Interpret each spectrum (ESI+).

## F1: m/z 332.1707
mz[81.0701]=158 <C6H9+>, mz[97.0649]=180 <C6H9O+>, mz[99.0442]=219 <C5H7O2+>, mz[101.0599]=264 <C5H9O2+>, mz[125.0601]=383 <C7H9O2+>, mz[129.0550]=155 <C6H9O3+>, mz[149.0600]=961 <C9H9O2+>, mz[173.0965]=232 <C12H13O+>, mz[191.1070]=364 <C12H15O2+>, mz[193.1223]=161 <C12H17O2+>, mz[195.1022]=244 <C11H15O3+>, mz[219.1019]=358 <C13H15O3+>, mz[237.1125]=627 <C13H17O4+ loss of C2H9NO3>, mz[255.1125]=1000, mz[255.1238]=193 <C13H19O5+ loss of C2H7NO2>, mz[297.1341]=405 <C15H21O6+ loss of H2O + NH3>, mz[299.1494]=197, mz[301.1188]=410.
-> C15H26NO7+; most likely C15H22O7 as [M+NH4]+. No structure assigned. Confidence 0.85. Retention 192 s.

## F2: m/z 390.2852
mz[57.0704]=98 <C4H9+>, mz[69.0339]=102 <C4H5O+>, mz[71.0495]=43 <C4H7O+>, mz[71.0859]=133 <C5H11+>, mz[95.0856]=37, mz[99.0442]=281 <C5H7O2+>, mz[125.0964]=37, mz[126.0918]=61, mz[149.0236]=1000 <C8H5O3+>, mz[156.1019]=60 <C8H14NO2+>, mz[167.0343]=65 <C8H7O4+>, mz[168.1022]=182 <C9H14NO2+>, mz[206.1179]=36, mz[230.1181]=47, mz[248.1281]=53, mz[249.0878]=47, mz[293.1867]=85, mz[361.0560]=95.
-> Tentative composition C20H40NO6+. This scan alone may not settle the call. Confidence 0.90. Retention 193 s.

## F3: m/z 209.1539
mz[67.0546]=530 <C5H7+>, mz[93.0699]=329 <C7H9+>, mz[95.0492]=1000 <C6H7O+>, mz[99.0442]=391 <C5H7O2+>, mz[107.0856]=298 <C8H11+>, mz[109.1014]=215 <C8H13+>, mz[119.0857]=249 <C9H11+ loss of C4H10O2>, mz[121.1014]=678 <C9H13+ loss of C4H8O2>, mz[123.0807]=504 <C8H11O+ loss of C5H10O>, mz[124.0760]=735, mz[133.1016]=263 <C10H13+ loss of C3H8O2>, mz[145.1016]=229 <C11H13+ loss of C2H8O2>, mz[149.0599]=442, mz[149.0965]=259 <C10H13O+ loss of C3H8O>, mz[151.1121]=395 <C10H15O+ loss of C3H6O>, mz[163.1119]=568 <C11H15O+ loss of C2H6O>, mz[164.1072]=206, mz[191.1071]=198.
-> C13H21O2+; most likely C13H20O2 as [M+H]+. No structure assigned. Confidence 0.82. Retention 179 s.

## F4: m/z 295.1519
mz[69.0339]=201 <C4H5O+>, mz[81.0339]=88 <C5H5O+>, mz[93.0701]=84 <C7H9+>, mz[95.0857]=101 <C7H11+>, mz[99.0444]=102 <C5H7O2+>, mz[107.0858]=116 <C8H11+>, mz[109.0652]=88 <C7H9O+>, mz[109.1015]=84 <C8H13+>, mz[123.0809]=94 <C8H11O+>, mz[125.0966]=93 <C8H13O+>, mz[127.0756]=86 <C7H11O2+>, mz[152.1071]=404, mz[167.1071]=103 <C10H15O2+>, mz[179.1185]=101, mz[180.1025]=86, mz[251.1626]=92 <C13H24NaO3+ loss of CO2>, mz[277.1917]=149, mz[295.1521]=1000 <precursor>.
-> Ion formula C14H24NaO5+; adduct and structure open. This ion alone may not settle the call. Confidence 0.96. Retention 177 s.

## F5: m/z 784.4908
mz[81.0337]=34, mz[86.0966]=36, mz[87.0442]=235 <C4H7O2+>, mz[89.0598]=1000 <C4H9O2+ (piece *CCOCCO)>, mz[90.0631]=38, mz[117.0915]=28, mz[131.0706]=60 <C6H11O3+>, mz[133.0863]=548 <C6H13O3+ (piece *CCOCCOCCO)>, mz[133.8701]=25, mz[134.0894]=47, mz[151.8981]=25, mz[161.1284]=25, mz[175.0967]=34, mz[177.1124]=86 <C8H17O4+ (piece *CCOCCOCCOCCO)>, mz[194.9364]=27, mz[218.1085]=27, mz[388.0420]=27, mz[660.2236]=30.
-> Likely HO-PEG17-OH, OCCOCCOCCOCCOCCOCCOCCOCCOCCOCCOCCOCCOCCOCCOCCOCCOCCO (C34H70O18, [M+NH4]+). Confidence 0.85. Retention 180 s.
Candidates for C34H70O18 [M+NH4]+, with the chance of each: 0.85 HO-PEG17-OH, OCCOCCOCCOCCOCCOCCOCCOCCOCCOCCOCCOCCOCCOCCOCCOCCOCCO; 0.15 not listed

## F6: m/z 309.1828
mz[81.0337]=167 <C5H5O+>, mz[86.0965]=168 <C5H12N+>, mz[95.0857]=122 <C7H11+>, mz[96.0445]=657 <C5H6NO+>, mz[99.0442]=207 <C5H7O2+>, mz[107.0857]=196 <C8H11+>, mz[109.0651]=149 <C7H9O+>, mz[123.0806]=194 <C8H11O+>, mz[125.0963]=174 <C8H13O+>, mz[126.0916]=253 <C7H12NO+>, mz[133.1017]=142 <C10H13+>, mz[153.0409]=573, mz[166.0863]=152 <C9H12NO2+>, mz[168.1021]=856 <C9H14NO2+>, mz[209.1542]=150 <C13H21O2+>, mz[255.1594]=147 <C14H23O4+ loss of C2H2N2>, mz[291.1707]=148 <C16H23N2O3+ loss of H2O>, mz[309.1819]=1000 <precursor>.
-> Tentative composition C16H25N2O4+. This scan alone may not settle the call. Confidence 0.71. Retention 180 s.

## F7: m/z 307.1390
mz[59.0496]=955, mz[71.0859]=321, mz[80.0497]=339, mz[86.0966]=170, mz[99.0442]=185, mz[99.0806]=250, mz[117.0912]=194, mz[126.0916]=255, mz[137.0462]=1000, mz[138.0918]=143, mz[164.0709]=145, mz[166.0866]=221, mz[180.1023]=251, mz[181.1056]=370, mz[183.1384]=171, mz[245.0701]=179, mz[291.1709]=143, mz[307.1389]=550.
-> Fragments with one fitting formula: 138.0918 C8H12NO+, 137.0462 C5H5N4O+, 126.0916 C7H12NO+, 117.0912 C6H13O2+, 99.0806 C6H11O+, 99.0442 C5H7O2+, 86.0966 C5H12N+, 80.0497 C5H6N+, 71.0859 C5H11+, 59.0496 C3H7O+. No confident formula. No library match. Retention 186 s.

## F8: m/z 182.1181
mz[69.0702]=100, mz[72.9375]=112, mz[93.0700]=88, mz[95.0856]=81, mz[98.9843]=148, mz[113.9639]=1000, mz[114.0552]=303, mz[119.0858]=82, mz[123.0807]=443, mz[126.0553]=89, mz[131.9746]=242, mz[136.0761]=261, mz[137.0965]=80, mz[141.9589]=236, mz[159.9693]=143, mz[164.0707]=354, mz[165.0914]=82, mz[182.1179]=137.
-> Tentative composition C10H16NO2+. This scan alone may not settle the call. Some main peaks are unassigned, so the spectrum may be mixed. Retention 186 s.

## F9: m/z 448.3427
mz[73.0288]=85 <C3H5O2+>, mz[80.0546]=64, mz[81.0337]=61 <C5H5O+>, mz[87.0442]=57 <C4H7O2+>, mz[89.0598]=327, mz[125.0964]=60 <C8H13O+>, mz[128.0708]=86 <C6H10NO2+>, mz[133.0650]=55 <C9H9O+>, mz[133.0865]=119, mz[147.1170]=52 <C11H15+>, mz[149.0966]=53 <C10H13O+>, mz[153.0411]=149, mz[168.1022]=57 <C9H14NO2+>, mz[177.1125]=88, mz[180.1023]=81 <C10H14NO2+>, mz[199.1255]=53, mz[430.3320]=1000 <C27H44NO3+ loss of H2O>, mz[431.3351]=287.
-> Tentative composition C27H46NO4+. Confidence 0.85. Retention 201 s.

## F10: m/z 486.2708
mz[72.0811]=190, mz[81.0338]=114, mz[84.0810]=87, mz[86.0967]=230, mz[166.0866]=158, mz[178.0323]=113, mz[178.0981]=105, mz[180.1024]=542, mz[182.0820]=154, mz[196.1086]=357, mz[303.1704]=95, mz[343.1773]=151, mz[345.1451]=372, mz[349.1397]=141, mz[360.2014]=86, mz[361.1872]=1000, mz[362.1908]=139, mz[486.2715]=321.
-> Fragments with one fitting formula: 86.0967 C5H12N+, 84.0810 C5H10N+, 81.0338 C5H5O+, 72.0811 C4H10N+. No confident formula. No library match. Retention 195 s.

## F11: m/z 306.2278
mz[95.0855]=212 <C7H11+>, mz[99.0442]=203 <C5H7O2+>, mz[107.0857]=159 <C8H11+>, mz[109.0651]=166 <C7H9O+>, mz[114.1279]=159, mz[123.0807]=168 <C8H11O+>, mz[137.0601]=308 <C8H9O2+>, mz[138.0917]=165, mz[149.0964]=161 <C10H13O+>, mz[164.0707]=300, mz[166.0869]=271 <C9H12NO2+>, mz[180.1022]=1000, mz[181.1059]=275, mz[193.1227]=219 <C12H17O2+>, mz[211.1332]=485 <C12H19O3+ loss of C3H13NO2>, mz[253.1440]=271, mz[260.1287]=155, mz[271.1549]=339.
-> Tentative composition C15H32NO5+. The call may need more than this one scan. Confidence 0.62. Retention 182 s.

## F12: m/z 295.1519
mz[81.0701]=156 <C6H9+>, mz[93.0700]=210 <C7H9+>, mz[95.0855]=182 <C7H11+>, mz[99.0442]=177 <C5H7O2+>, mz[105.0700]=130 <C8H9+>, mz[107.0857]=203 <C8H11+>, mz[109.1015]=148 <C8H13+>, mz[123.0807]=165 <C8H11O+>, mz[125.0600]=131 <C7H9O2+>, mz[125.0965]=195 <C8H13O+>, mz[149.0963]=143 <C10H13O+>, mz[149.1328]=138 <C11H17+>, mz[167.1432]=163 <C11H19O+>, mz[261.1131]=139, mz[276.1964]=399, mz[277.1549]=252, mz[277.1801]=127, mz[295.1526]=1000 <precursor>.
-> Ion formula C14H24NaO5+; adduct and structure open. This ion alone may not settle the call. Confidence 0.94. Retention 198 s.

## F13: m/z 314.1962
mz[83.0857]=259 <C6H11+>, mz[95.0493]=226 <C6H7O+>, mz[95.0855]=383 <C7H11+>, mz[99.0442]=624 <C5H7O2+>, mz[107.0856]=228 <C8H11+>, mz[109.0650]=229 <C7H9O+>, mz[121.1015]=236 <C9H13+>, mz[123.0807]=286 <C8H11O+>, mz[125.0601]=243 <C7H9O2+>, mz[126.0916]=736, mz[133.0652]=292 <C9H9O+>, mz[149.0600]=1000 <C9H9O2+>, mz[153.0913]=217 <C9H13O2+>, mz[165.0915]=247 <C10H13O2+>, mz[183.1020]=712 <C10H15O3+>, mz[245.0701]=241, mz[261.1489]=221 <C16H21O3+ loss of 2 H2O + NH3>, mz[279.1591]=238 <C16H23O4+ loss of H2O + NH3>.
-> Tentative composition C16H28NO5+. Confidence 0.65. Retention 185 s.

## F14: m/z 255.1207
mz[71.0495]=73 <C4H7O+>, mz[81.0701]=153 <C6H9+>, mz[87.0443]=75 <C4H7O2+>, mz[89.0598]=96 <C4H9O2+>, mz[95.0857]=102 <C7H11+>, mz[99.0441]=104 <C5H7O2+>, mz[109.0649]=104 <C7H9O+>, mz[109.1014]=76 <C8H13+>, mz[121.1015]=94 <C9H13+>, mz[133.0863]=79 <C6H13O3+>, mz[139.0756]=83 <C8H11O2+>, mz[161.0961]=74 <C11H13O+ loss of H7NaO4>, mz[179.1068]=121 <C11H15O2+ loss of H5NaO3>, mz[219.1386]=107, mz[221.1178]=117, mz[237.1496]=140, mz[239.1280]=102, mz[255.1206]=1000 <precursor>.
-> C11H20NaO5+; most likely C11H20O5 as [M+Na]+. No structure assigned. Confidence 0.78. Retention 180 s.

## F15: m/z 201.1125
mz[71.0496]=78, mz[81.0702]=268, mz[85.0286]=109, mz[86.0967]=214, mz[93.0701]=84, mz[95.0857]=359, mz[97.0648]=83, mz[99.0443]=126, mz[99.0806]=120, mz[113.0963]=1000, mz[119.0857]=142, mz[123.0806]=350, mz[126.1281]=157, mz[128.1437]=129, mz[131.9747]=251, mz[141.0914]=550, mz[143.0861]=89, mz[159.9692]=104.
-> Losses from the precursor: C2H4O2 to 141.0914. Fragments with one fitting formula: 141.0914 C8H13O2+, 123.0806 C8H11O+, 113.0963 C7H13O+, 99.0806 C6H11O+, 99.0443 C5H7O2+, 97.0648 C6H9O+, 95.0857 C7H11+, 93.0701 C7H9+, 85.0286 C4H5O2+, 81.0702 C6H9+, 71.0496 C4H7O+. No confident formula. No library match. Retention 200 s.

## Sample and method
Species: Homo sapiens
Acquired on: Q Exactive
Study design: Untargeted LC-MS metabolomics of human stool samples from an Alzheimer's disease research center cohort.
Material: stool
Dataset: U19 Stanford ADRC Samples
